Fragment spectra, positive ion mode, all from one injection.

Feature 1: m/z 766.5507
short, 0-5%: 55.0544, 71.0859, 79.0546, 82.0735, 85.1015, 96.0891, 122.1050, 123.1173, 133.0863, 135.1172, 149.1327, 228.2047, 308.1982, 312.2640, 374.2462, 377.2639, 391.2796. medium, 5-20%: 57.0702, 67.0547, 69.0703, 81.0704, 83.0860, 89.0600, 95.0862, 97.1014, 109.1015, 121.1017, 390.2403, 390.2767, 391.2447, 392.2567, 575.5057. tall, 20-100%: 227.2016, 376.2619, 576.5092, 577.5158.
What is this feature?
Best ion formula, uncertain: C40H79NO10P+. The selected precursor is its M+2 isotope peak. Estimated probability 0.81. It comes off at 1.1 min. CE 35.

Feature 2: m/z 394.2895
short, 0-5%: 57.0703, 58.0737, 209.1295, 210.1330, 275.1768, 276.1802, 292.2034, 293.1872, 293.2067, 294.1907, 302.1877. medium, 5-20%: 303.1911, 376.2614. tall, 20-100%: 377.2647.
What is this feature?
Best ion formula, uncertain: C21H37N4O3+. The selected precursor is its M+1 isotope peak. It comes off at 1.2 min. CE 35.

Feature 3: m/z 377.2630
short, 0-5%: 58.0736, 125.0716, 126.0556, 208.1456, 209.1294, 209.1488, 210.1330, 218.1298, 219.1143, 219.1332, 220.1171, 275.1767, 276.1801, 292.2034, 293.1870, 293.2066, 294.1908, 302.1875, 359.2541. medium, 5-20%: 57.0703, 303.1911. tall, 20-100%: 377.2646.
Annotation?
[M+H]+ of C21H33N3O3; best candidate, uncertain: CC(C)(C)C(=O)Nc1cc(NC(=O)C(C)(C)C)cc(NC(=O)C(C)(C)C)c1. Likely class: Benzene and substituted derivatives. The selected precursor is its M+1 isotope peak. Estimated probability 0.65. It comes off at 1.2 min. CE 35.

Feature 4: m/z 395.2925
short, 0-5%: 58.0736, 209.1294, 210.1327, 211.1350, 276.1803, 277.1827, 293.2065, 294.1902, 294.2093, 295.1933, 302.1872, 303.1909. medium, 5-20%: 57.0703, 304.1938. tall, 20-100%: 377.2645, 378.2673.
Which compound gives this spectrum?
Best ion formula, uncertain: C21H37N4O3+. The selected precursor is its M+2 isotope peak. It comes off at 1.2 min. CE 35.

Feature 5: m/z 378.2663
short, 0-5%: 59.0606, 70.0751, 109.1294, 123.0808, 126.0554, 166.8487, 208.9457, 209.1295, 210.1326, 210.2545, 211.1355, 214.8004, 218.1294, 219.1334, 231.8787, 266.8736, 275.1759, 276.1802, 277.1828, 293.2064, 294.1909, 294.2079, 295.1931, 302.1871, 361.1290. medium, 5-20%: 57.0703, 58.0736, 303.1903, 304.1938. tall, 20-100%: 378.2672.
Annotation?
[M+H]+ of C21H33N3O3; best candidate, uncertain: CC(C)(C)C(=O)Nc1cc(NC(=O)C(C)(C)C)cc(NC(=O)C(C)(C)C)c1. The selected precursor is its M+2 isotope peak. Estimated probability 0.57. It comes off at 1.2 min. CE 35.

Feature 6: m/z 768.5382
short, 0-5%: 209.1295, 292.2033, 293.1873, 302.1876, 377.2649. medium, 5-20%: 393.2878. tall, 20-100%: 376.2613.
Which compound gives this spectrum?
[2M+NH4]+ of C21H33N3O3; best candidate, uncertain: CC(C)(C)C(=O)Nc1cc(NC(=O)C(C)(C)C)cc(NC(=O)C(C)(C)C)c1. Likely class: Benzene and substituted derivatives. This ion alone may not settle the call. Estimated probability 0.54. It comes off at 1.2 min. CE 35.
Peaks: m/z 376.2613 C21H34N3O3+; m/z 393.2878 C21H37N4O3+

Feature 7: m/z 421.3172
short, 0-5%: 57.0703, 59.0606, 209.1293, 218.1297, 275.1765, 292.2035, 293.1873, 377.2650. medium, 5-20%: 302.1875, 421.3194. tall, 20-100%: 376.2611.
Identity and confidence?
Mass differences fit C2H7N to 376.2611. Tentative formulas, best first: C23H41N4O3+, score 0.81. The first would be C23H40N4O3 as [M+H]+. Assuming C23H41N4O3+: peaks explained: 376.2611 C21H34N3O3+, 293.1873 C16H25N2O3+, 209.1293 C11H17N2O2+, 57.0703 C4H9+. It comes off at 1.2 min. CE 35.

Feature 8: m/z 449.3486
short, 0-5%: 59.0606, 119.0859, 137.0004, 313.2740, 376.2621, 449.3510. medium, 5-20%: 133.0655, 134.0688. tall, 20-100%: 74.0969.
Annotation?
Tentative formulas, best first: C25H45N4O3+, score 0.82. The first would be C25H44N4O3 as [M+H]+. Assuming C25H45N4O3+: peaks explained: 133.0655 C9H9O+, 74.0969 C4H12N+. It comes off at 1.2 min. CE 35.

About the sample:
Source: Vibrio cholerae
Acquired on: Thermo Fusion Orbitrap
Study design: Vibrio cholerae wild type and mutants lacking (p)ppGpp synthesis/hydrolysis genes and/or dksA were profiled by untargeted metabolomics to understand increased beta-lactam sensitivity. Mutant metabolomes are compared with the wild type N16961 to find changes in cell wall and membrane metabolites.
Strain: N16961 background
Material: bacterial cells
Method: hilic pos
Sample: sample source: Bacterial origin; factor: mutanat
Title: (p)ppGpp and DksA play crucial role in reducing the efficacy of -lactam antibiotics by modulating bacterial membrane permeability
